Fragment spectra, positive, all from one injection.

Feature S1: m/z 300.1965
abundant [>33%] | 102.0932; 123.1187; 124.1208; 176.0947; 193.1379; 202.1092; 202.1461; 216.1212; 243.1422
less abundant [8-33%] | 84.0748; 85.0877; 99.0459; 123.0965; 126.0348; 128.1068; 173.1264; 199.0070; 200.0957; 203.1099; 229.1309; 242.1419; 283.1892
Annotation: By mass alone: 123.1187 C9H15+, 102.0932 C5H12NO+, 99.0459 C5H7O2+. Observed at 2.5 min.

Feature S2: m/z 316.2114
abundant [>33%] | 102.0909 [C5H12NO+]; 316.2120 [C16H30NO5+ precursor]
less abundant [8-33%] | 149.0611 [C9H9O2+ (loss of C7H21NO3)]
low abundance [<8%] | 92.0011; 103.0939; 123.0788 [C8H11O+ (loss of C8H19NO4)]; 123.1185 [C9H15+ (loss of C7H15NO5)]; 149.0405; 150.0685; 184.1645; 221.0106; 262.8116; 297.1647
Annotation: Tentative composition C16H30NO5+. Confidence 0.51. Observed at 2.2 min.

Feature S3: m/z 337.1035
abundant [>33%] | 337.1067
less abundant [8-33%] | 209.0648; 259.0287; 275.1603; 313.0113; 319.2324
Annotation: Ion formula C18H18NaO5+; adduct and structure open. This ion alone may not settle the call. Observed at 1.4 min.

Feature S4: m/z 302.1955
abundant [>33%] | 302.1970 [C15H28NO5+ precursor]
less abundant [8-33%] | 102.0913 [C5H12NO+]
low abundance [<8%] | 81.0746; 102.0311; 103.0937; 111.1139; 113.0684; 123.1165 [C9H15+ (loss of C6H13NO5)]; 123.1352; 128.1068 [C7H14NO+ (loss of C8H14O4)]; 132.0040; 142.1304; 144.1030 [C7H14NO2+ (loss of C8H14O3)]; 229.0767; 241.1385; 242.1465; 254.9107; 260.1229; 261.0487; 282.9279; 284.2661; 298.8356
Annotation: Tentative composition C15H28NO5+. Confidence 0.57. Observed at 1.2 min.
Candidates for C15H27NO5 [M+H]+, with the chance of each: CCON1C(C)(C)CC(OC(=O)CCC(=O)O)CC1(C)C: 8% | CC1(C)CC(OC(=O)CCC(=O)O)CC(C)(C)N1CCO: 5% | other: 87%

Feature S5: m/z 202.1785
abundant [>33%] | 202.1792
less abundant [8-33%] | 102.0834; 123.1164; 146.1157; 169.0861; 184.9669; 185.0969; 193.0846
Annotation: Tentative composition C11H24NO2+. This scan alone may not settle the call. Observed at 2.1 min.

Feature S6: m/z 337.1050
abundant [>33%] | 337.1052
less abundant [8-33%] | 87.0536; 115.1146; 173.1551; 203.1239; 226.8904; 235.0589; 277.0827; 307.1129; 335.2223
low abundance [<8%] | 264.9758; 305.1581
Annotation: Ion formula C18H18NaO5+; adduct and structure open. This ion alone may not settle the call. Observed at 0.9 min.

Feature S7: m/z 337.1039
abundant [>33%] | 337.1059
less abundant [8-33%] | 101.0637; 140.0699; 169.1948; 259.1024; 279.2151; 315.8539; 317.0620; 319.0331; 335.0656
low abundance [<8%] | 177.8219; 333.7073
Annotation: Tentative composition C18H18NaO5+. This ion alone may not settle the call. Observed at 2.2 min.

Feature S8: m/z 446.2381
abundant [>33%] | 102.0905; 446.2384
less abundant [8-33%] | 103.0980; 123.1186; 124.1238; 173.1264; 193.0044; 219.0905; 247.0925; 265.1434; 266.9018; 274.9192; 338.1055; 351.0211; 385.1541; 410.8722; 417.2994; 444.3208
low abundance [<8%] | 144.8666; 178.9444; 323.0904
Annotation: By mass alone: 123.1186 C9H15+, 103.0980 C3H11N4+. Observed at 2.5 min.

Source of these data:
Mass spectrometer: maXis
Sample: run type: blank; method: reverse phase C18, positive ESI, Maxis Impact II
Dataset: Lululemon clothes study
